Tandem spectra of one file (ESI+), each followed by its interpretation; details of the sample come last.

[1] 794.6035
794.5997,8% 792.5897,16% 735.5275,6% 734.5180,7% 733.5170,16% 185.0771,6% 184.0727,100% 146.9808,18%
Ion formula probably C46H85NO7P+. Likely class: Glycerophospholipids. (p = 0.63). It comes off at 11.6 min.
Peak assignments: 735.5275: C43H76O7P+ loss of C3H9N; 794.5997: precursor

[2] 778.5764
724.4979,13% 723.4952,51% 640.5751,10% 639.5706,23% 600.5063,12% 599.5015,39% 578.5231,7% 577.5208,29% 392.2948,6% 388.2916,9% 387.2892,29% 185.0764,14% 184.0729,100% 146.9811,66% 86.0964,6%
C45H81NO7P+; most likely C45H80NO7P as [M+H]+. No structure assigned. (p = 0.72). It comes off at 10.5 min.
Peak assignments: 86.0964: C5H12N+; 387.2892: C25H39O3+; 392.2948: C27H38NO+; 599.5015: C39H67O4+ loss of C6H14NO3P; 639.5706: C43H75O3+ loss of C2H6NO4P

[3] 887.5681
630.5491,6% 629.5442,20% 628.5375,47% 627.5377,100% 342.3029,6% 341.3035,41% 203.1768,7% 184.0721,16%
The ion is C47H84O13P+. It comes off at 8.8 min.

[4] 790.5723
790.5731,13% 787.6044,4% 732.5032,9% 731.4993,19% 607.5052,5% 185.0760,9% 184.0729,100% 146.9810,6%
Ion formula probably C44H82NNaO7P+. Likely class: Glycerophospholipids. (p = 0.74). It comes off at 8.6 min.
Peak assignments: 146.9810: C2H5NaO4P+; 731.4993: C41H73NaO7P+ loss of C3H9N; 790.5731: precursor

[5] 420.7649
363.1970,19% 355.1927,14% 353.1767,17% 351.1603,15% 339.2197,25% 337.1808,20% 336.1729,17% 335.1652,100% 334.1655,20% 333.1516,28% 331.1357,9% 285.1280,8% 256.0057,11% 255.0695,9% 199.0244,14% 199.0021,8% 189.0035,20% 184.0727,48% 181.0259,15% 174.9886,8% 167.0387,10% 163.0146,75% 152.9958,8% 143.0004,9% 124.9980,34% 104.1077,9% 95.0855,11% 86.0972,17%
Low-mass fragments fit 95.0855 C7H11+. No confident formula. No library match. It comes off at 13.2 min.

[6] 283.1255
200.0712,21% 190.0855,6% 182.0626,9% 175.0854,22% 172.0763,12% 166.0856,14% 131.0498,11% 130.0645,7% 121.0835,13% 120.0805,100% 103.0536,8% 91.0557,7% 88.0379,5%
[M+Na]+ of C11H20N2O5; probably gamma-Glutamylleucine, CC(C)CC(NC(=O)CCC(N)C(=O)O)C(=O)O or a near isomer. Likely class: Carboxylic acids and derivatives. Another ion of the same compound would help confirm this. (p = 0.80). It comes off at 1.0 min.
Peak assignments: 103.0536: C8H7+ loss of C3H13N2NaO5; 120.0805: C8H10N+ loss of C3H10NNaO5; 130.0645: C9H8N+ loss of C2H12NNaO5; 166.0856: C9H12NO2+ loss of C2H8NNaO3; 175.0854: C10H11N2O+ loss of CH9NaO4; 190.0855: C11H12NO2+ loss of H8NNaO3

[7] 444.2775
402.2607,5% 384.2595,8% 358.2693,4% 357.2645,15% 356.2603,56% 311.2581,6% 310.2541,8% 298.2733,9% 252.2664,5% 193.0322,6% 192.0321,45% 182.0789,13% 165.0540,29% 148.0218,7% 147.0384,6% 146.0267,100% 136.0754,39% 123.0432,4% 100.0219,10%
Tentative formulas, best first: C23H42NO5S+ 0.64. Assuming C23H42NO5S+: main product ions: 356.2603 C20H38NO2S+, 311.2581 C19H35O3+, 310.2541 C19H36NS+, 298.2733 C18H36NO2+, 252.2664 C17H34N+, 193.0322 C10H9O2S+, 192.0321 C6H10NO4S+, 165.0540 C9H9O3+, 148.0218 C8H6NS+, 146.0267 C5H8NO2S+, 136.0754 C8H10NO+, 123.0432 C7H7O2+, 100.0219 C4H6NS+. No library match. It comes off at 8.2 min.

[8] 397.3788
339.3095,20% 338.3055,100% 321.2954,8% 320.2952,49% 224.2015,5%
C24H49N2O2+; most likely C24H49N2O2 as [M]+. No structure assigned. Likely class: Fatty Acyls. (p = 0.85). It comes off at 5.9 min.
Peak assignments: 224.2015: C14H26NO+ loss of C10H23NO; 320.2952: C21H38NO+ loss of C3H11NO; 338.3055: C21H40NO2+ loss of C3H9N
Ranked candidates for C24H49N2O2 [M]+: CCCCCCC(O)CC=CCCCCCCCC(=O)NCCC[N+](C)(C)C: 0.45; something else: 0.55

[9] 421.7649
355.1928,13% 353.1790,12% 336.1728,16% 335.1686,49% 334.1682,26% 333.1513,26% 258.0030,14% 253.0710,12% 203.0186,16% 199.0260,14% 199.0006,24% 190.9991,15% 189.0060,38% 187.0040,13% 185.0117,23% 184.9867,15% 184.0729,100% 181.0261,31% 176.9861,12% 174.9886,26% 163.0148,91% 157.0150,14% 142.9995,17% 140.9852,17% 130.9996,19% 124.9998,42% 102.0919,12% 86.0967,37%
Low-mass fragments fit 102.0919 C5H12NO+, 86.0967 C5H12N+. No confident formula. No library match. It comes off at 13.2 min.

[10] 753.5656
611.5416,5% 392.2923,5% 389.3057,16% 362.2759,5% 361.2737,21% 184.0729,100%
Ion formula probably C43H79NO7P+. The selected precursor is its M+1 isotope peak. (p = 0.69). It comes off at 8.6 min.

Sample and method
Source given for the study: food metagenome
Mass spectrometer: maXis
Preparation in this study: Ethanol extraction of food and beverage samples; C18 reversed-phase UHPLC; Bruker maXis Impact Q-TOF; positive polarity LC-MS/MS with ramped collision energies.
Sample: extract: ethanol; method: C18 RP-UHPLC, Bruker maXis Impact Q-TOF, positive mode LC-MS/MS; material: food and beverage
Data set: Global Foodomics dataset 3500
Keywords: food
